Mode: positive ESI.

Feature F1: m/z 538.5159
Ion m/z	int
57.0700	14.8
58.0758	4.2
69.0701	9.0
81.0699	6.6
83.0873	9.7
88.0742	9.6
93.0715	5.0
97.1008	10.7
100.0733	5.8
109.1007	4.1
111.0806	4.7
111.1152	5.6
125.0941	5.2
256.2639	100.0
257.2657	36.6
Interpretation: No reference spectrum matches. No confident formula. Low-mass fragments fit 111.1152 C8H15+, 97.1008 C7H13+, 88.0742 C4H10NO+, 83.0873 C6H11+, 69.0701 C5H9+, 57.0700 C4H9+. Elutes at 27.5 min.

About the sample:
Organism or sample type: Streptomyces sp.
Mass spectrometer: 6530A Q-TOF LC/MS
Preparation in this study: Bacterial extracts at 300 ng/uL, 2 uL injection, reverse phase C18 LC, positive electrospray ionization on an Agilent 6530A Q-TOF.
Strain: CC228A
Latitude and longitude as deposited: 26.59 N, 102.03 W
Title: Mexican Actinobacterial Isolates
